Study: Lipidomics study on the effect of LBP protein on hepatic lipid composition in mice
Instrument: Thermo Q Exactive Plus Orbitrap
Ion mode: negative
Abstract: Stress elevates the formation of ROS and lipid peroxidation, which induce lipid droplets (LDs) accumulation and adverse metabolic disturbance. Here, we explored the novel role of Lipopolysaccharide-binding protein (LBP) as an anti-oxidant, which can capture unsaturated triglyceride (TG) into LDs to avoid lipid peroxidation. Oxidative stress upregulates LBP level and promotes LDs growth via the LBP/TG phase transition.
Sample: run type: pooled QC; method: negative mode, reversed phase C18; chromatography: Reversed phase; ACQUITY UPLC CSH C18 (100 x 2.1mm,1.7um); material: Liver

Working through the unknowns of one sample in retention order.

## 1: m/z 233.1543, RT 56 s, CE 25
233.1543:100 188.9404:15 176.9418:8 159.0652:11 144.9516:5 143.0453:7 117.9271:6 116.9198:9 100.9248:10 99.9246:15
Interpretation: Likely inorganic or metal-containing ion. A better scan would help confirm this. (p = 0.78)

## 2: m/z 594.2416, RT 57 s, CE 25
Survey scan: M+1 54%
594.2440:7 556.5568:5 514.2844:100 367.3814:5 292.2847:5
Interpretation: Best ion formula, uncertain: C26H44NO10S2-. A better scan would help confirm this. (p = 0.70).
Assigned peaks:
514.2844 = C26H44NO7S- (SO3 lost)
594.2440 = C26H44NO10S2- (precursor)

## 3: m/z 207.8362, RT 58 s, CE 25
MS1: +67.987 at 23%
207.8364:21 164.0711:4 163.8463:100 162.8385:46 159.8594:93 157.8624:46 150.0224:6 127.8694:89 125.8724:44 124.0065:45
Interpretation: Likely inorganic or metal-containing ion. (p = 0.80)

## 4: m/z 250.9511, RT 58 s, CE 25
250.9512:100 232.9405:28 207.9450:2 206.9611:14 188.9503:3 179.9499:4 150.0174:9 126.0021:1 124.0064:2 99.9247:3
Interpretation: Likely inorganic or metal-containing ion. (p = 0.80)

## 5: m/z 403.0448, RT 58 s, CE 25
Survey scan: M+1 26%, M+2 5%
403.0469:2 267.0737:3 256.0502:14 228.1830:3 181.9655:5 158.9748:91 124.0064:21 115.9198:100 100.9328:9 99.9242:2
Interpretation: Likely inorganic or metal-containing ion. (p = 0.80)

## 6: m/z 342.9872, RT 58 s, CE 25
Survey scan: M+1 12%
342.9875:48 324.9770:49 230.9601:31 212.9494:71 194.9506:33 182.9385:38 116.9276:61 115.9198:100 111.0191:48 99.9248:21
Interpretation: Likely inorganic or metal-containing ion. (p = 0.80)

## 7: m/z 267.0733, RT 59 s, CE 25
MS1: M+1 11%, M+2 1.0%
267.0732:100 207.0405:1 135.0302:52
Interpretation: Ion C10H11N4O5-, likely [M-H]- of C10H12N4O5; structure open. A better scan would help confirm this. (p = 0.87).
Ranked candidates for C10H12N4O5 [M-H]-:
Inosine, O=c1nc[nH]c2c1ncn2C1OC(CO)C(O)C1O 0.14
Allopurinol riboside, OCC1OC(n2ncc3c(O)ncnc32)C(O)C1O 0.14
2-(6-hydroxypurin-9-yl)oxane-3,4,5-triol, Oc1ncnc2c1ncn2C1OCC(O)C(O)C1O 0.03
other 0.69

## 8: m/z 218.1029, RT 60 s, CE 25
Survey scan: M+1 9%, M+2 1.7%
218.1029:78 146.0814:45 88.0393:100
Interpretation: pantothenic acid, CC(C)(CO)C(O)C(=O)NCCC(=O)O; C9H17NO5, [M-H]-. No standard was run.
